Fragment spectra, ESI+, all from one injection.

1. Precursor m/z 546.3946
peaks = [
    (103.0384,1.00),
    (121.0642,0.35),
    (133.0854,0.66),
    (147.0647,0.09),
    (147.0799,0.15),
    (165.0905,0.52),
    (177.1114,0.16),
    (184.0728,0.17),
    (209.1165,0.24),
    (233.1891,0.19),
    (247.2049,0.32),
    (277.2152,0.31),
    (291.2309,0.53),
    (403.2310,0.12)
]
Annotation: Tentatively CCCCCCCCCc1ccc(OCCOCCOCCOCCOCCOCCOCCO)cc1 or a related isomer (C29H52O8, [M+NH4]+). Estimated probability 0.50. tR 15.6 min.
Assigned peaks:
- 103.0384 C4H7O3+
- 121.0642 C8H9O+
- 147.0647 C6H11O4+
- 147.0799 C10H11O+
- 165.0905 C10H13O2+
- 184.0728 C9H12O4+•
- 209.1165 C12H17O3+
- 233.1891 C16H25O+
- 247.2049 C17H27O+
- 277.2152 C18H29O2+
- 291.2309 C19H31O2+
- 403.2310 C20H35O8+
Chance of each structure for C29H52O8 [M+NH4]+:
- CCCCCCCCCc1ccc(OCCOCCOCCOCCOCCOCCOCCO)cc1 (21%)
- CCCCCCC(C)(C)c1ccc(OCCOCCOCCOCCOCCOCCOCCO)cc1 (17%)
- something else (62%)

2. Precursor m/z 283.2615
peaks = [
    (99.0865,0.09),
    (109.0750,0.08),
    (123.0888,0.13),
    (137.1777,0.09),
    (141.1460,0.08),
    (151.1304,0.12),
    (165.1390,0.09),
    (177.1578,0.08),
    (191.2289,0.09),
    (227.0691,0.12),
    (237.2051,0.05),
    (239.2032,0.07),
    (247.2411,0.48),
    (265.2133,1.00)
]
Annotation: Likely formula C18H34O2 ([M+H]+, ion C18H35O2+). Much of the strong signal is not assigned to this ion. tR 15.8 min.

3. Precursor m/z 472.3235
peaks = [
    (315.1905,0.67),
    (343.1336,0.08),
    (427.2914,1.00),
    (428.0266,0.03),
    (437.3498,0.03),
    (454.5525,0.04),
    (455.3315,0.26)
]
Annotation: Best ion formula, uncertain: C25H46NO7+. Estimated probability 0.51. tR 15.8 min.
Assigned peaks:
- 427.2914 C23H41NO6+•
Chance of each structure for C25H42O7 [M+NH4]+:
- CCCCC(O)C1CCC(C2CCC(C(O)CCCCC(O)CC3=CC(C)OC3=O)O2)O1 (13%)
- something else (87%)

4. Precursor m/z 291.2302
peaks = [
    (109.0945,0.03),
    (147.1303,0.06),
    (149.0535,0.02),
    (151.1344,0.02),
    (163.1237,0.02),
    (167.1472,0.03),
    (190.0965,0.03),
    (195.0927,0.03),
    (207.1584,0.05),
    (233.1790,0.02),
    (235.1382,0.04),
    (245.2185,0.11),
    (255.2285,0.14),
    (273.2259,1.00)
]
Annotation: Best ion formula, uncertain: C19H31O2+. Much of the strong signal is not assigned to this ion. tR 15.9 min.

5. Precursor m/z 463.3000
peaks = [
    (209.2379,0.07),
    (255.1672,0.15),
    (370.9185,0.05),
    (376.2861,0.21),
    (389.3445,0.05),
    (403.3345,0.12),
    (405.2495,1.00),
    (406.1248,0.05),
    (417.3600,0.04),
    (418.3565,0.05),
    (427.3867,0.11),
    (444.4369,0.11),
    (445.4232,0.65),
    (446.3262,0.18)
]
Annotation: Best ion formula, uncertain: C25H44NaO6+. This ion alone may not settle the call. Much of the strong signal is not assigned to this ion. tR 15.9 min.

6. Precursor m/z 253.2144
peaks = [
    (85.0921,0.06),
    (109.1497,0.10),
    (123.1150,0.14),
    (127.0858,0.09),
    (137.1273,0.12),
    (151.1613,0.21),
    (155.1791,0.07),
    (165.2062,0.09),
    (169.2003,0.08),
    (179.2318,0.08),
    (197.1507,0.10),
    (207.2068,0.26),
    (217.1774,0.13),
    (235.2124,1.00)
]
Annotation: Composition C16H29O2+; not identified further. This scan alone may not settle the call. Much of the strong signal is not assigned to this ion. tR 15.9 min.

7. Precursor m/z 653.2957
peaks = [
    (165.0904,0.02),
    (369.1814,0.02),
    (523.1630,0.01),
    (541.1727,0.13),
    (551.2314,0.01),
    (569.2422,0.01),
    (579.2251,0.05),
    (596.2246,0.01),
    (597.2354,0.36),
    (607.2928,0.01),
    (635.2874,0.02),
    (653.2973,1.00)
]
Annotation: Neutral losses: C4H8 to 597.2354. Tentative formulas, best first: C40H42N2NaO5+ 0.58; C42H41N2O5+ 0.10. If right, neutral C40H42N2O5, [M+Na]+. Assuming C40H42N2NaO5+: peaks explained: 635.2874 C40H40N2NaO4+, 597.2354 C36H34N2NaO5+, 579.2251 C36H32N2NaO4+, 551.2314 C37H31N2O3+, 541.1727 C32H26N2NaO5+, 165.0904 C10H13O2+. tR 16.0 min.

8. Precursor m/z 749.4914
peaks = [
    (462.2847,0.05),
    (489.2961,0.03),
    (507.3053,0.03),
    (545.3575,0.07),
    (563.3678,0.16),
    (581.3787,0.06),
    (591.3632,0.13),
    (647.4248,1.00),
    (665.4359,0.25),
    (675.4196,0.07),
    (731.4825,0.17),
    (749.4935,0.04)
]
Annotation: Neutral losses: H2O to 731.4825. Tentative formulas, best first: C41H69N2O10+ 0.40. tR 16.0 min.

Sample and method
Species: Homo sapiens
MS platform: LTQ Orbitrap Velos
This injection: extract: MPLEx chloroform phase (lipids); material: primary human microvascular endothelial cells; treatment: icMERS-CoV infection; method: lipidomics, positive mode, HSS T3 column, LTQ Orbitrap Velos; time: 36 h
Data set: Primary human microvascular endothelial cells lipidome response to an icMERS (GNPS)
